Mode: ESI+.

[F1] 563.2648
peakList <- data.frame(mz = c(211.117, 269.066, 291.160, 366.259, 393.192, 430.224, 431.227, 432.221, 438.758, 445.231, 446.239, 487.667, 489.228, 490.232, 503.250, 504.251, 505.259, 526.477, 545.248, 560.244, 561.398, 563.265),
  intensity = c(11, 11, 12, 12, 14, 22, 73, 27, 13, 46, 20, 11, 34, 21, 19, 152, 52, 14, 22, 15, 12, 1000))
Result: Tentative composition C34H35N4O4+. Retention time: 10.2 min.

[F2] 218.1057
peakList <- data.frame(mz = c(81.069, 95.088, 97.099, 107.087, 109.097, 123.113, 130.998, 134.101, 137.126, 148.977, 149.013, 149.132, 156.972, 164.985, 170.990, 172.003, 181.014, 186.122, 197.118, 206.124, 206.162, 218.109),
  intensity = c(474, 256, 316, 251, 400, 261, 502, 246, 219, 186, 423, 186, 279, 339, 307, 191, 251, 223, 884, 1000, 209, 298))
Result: No confident formula. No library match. Retention time: 9.8 min.

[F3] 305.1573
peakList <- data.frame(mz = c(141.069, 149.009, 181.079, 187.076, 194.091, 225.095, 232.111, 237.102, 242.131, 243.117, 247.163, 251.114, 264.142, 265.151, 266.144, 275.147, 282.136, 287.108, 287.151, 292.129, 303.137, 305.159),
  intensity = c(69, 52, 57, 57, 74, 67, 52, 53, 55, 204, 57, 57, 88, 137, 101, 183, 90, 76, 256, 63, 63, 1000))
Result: Precursor loses CH2O to 275.147. Small ions: 141.069 C11H9+. No confident formula. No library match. Retention time: 10.1 min.

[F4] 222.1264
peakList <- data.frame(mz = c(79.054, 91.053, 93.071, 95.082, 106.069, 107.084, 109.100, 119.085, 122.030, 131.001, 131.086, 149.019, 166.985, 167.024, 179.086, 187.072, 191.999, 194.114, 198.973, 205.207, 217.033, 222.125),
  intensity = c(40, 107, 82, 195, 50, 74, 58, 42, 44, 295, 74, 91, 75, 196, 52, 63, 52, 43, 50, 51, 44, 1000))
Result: Small ions: 131.086 C10H11+, 119.085 C9H11+, 91.053 C7H7+, 79.054 C6H7+. No confident formula. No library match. Retention time: 10.0 min.

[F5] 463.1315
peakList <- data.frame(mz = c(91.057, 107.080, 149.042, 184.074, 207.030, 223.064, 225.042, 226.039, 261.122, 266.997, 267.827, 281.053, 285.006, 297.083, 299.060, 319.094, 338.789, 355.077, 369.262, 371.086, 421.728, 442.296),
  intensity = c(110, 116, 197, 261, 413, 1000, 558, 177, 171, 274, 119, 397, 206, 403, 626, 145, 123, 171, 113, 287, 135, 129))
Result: Small ions: 107.080 C3H11N2O2+. No confident formula. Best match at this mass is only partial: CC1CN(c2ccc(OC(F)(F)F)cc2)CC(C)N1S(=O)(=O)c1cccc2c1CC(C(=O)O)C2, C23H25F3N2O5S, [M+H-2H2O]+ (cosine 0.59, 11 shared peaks). Retention time: 10.1 min.

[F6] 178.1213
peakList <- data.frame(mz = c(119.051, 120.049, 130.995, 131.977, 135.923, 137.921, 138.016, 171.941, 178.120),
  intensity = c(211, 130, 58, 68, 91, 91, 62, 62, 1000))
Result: Tentative composition C11H16NO+. This scan alone may not settle the call. Retention time: 9.6 min.

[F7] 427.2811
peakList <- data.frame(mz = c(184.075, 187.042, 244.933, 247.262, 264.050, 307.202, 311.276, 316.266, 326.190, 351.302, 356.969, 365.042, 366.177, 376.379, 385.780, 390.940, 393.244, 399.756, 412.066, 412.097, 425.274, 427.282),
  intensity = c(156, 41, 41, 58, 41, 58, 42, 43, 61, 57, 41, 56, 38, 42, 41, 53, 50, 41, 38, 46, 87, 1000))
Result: No confident formula. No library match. Retention time: 10.0 min.

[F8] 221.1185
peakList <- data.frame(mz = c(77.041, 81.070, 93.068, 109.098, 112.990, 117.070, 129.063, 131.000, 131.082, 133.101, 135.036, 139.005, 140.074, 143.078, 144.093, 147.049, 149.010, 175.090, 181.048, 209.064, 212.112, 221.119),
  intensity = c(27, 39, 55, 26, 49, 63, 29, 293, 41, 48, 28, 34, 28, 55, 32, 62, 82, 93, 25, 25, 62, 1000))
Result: Small ions: 133.101 C10H13+, 81.070 C6H9+. No confident formula. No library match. Retention time: 9.8 min.

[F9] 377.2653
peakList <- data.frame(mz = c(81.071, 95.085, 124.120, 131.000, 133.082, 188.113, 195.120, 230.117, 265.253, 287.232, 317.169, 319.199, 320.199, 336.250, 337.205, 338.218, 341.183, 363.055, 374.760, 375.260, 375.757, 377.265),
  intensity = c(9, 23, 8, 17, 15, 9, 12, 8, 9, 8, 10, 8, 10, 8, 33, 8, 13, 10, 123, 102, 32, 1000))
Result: Ion formula C21H38NaO4+; adduct and structure open. Another ion of the same compound would help confirm this. Retention time: 9.9 min.

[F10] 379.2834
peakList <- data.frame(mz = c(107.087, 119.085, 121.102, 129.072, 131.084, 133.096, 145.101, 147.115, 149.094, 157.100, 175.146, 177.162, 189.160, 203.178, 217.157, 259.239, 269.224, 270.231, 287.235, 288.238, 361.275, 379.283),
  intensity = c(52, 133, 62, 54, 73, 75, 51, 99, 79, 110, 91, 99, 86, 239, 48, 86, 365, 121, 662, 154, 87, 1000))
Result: Ion C23H39O4+, likely [M+H]+ of C23H38O4; structure open. Retention time: 9.8 min.
Peaks: 119.085 C9H11+; 131.084 C10H11+; 145.101 C11H13+; 157.100 C12H13+; 175.146 C13H19+; 177.162 C13H21+; 203.178 C15H23+; 217.157 C15H21O+; 259.239 C19H31+; 269.224 C20H29+; 270.231 C20H30+•; 287.235 C20H31O+ (C3H8O3 lost); 379.283 precursor

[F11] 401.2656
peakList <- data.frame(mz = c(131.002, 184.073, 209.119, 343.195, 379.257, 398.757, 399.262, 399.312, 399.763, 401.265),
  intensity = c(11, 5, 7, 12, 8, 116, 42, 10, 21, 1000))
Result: Ion formula C23H38NaO4+; adduct and structure open. Another ion of the same compound would help confirm this. Retention time: 9.8 min.

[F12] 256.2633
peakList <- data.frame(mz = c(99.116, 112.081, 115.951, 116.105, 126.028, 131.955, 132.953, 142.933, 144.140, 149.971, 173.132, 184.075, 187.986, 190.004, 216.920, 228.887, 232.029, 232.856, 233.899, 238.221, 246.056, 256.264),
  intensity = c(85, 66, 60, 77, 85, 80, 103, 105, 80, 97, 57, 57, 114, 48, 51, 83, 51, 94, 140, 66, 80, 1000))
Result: Small ions: 99.116 C7H15+. No confident formula. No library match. Retention time: 10.1 min.

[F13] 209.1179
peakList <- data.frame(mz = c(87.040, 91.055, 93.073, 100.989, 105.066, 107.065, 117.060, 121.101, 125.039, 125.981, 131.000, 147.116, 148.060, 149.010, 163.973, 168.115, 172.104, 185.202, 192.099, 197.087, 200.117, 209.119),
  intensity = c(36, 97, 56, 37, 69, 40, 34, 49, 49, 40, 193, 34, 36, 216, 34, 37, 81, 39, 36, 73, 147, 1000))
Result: Small ions: 147.116 C11H15+, 121.101 C9H13+, 91.055 C7H7+. No confident formula. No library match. Retention time: 9.8 min.

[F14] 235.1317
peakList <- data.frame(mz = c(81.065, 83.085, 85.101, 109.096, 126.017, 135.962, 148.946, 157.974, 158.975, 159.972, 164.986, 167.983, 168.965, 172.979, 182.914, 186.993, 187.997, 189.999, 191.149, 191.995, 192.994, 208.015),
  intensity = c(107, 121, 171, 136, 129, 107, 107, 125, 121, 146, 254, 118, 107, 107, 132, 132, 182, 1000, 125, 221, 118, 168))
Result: Small ions: 85.101 C6H13+, 83.085 C6H11+. No confident formula. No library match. Retention time: 10.2 min.

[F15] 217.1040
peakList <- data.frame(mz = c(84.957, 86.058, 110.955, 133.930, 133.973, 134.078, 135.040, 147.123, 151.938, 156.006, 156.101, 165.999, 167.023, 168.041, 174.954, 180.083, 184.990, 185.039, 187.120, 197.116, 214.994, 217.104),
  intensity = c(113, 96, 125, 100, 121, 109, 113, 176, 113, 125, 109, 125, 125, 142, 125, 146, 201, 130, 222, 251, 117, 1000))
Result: Small ions: 86.058 C4H8NO+. No confident formula. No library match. Retention time: 9.8 min.

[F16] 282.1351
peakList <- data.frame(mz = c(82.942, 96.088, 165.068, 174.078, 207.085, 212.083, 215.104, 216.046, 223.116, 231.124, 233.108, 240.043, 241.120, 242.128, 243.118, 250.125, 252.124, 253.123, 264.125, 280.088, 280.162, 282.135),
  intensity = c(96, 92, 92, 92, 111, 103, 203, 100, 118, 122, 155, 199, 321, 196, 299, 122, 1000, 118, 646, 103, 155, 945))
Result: Precursor loses H2O to 264.125, CH2O to 252.124. Candidate ion formulas, none certain: C14H21ClN3O+ (score 0.23, explains 44%). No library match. Retention time: 10.2 min.

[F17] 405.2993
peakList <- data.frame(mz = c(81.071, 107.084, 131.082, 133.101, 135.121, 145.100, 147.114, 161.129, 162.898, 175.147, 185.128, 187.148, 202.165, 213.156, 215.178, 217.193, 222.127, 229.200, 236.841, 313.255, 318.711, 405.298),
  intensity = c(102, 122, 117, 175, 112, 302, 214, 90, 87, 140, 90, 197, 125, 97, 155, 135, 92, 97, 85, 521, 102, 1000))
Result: Ion formula C25H41O4+; adduct and structure open. Retention time: 10.0 min.

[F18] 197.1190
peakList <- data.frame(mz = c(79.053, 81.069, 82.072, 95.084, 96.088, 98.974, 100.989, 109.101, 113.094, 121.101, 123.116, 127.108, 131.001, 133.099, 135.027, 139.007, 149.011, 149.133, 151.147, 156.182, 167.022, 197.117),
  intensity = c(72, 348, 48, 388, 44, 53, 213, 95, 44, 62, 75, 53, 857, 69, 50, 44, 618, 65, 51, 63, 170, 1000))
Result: Small ions: 109.101 C8H13+. No confident formula. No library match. Retention time: 9.9 min.

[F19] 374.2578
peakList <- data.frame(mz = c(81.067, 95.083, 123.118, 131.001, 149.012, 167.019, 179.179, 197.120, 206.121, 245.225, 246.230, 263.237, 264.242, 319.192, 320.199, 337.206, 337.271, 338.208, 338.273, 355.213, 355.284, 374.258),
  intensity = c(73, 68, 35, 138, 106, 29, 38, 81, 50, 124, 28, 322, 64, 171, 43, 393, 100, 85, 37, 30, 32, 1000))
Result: No confident formula. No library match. Retention time: 9.9 min.

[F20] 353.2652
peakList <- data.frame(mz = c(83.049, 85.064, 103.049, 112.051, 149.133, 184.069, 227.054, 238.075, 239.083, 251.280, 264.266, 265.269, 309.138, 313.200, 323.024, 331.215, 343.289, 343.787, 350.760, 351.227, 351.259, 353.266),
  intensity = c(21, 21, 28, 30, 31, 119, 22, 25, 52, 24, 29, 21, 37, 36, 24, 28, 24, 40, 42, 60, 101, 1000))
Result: Ion formula C19H38NaO4+; adduct and structure open. Another ion of the same compound would help confirm this. Retention time: 10.2 min.

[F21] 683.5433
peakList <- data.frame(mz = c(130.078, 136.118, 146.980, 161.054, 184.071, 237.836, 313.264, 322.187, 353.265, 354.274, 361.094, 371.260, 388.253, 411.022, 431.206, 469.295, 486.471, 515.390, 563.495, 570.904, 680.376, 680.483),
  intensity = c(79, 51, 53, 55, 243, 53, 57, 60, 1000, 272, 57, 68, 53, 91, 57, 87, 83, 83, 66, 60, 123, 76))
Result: Tentative composition C38H76NaO8+. This scan alone may not settle the call. Retention time: 10.1 min.
Peaks: 184.071 C9H12O4+•; 563.495 C34H68NaO4+

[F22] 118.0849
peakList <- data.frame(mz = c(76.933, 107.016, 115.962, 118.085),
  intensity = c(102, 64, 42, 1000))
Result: Tentative composition C5H12NO2+. This scan alone may not settle the call. Retention time: 10.1 min.

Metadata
Source: Mus musculus
Instrument: maXis
Run details: health: autism spectrum disorder model
Study: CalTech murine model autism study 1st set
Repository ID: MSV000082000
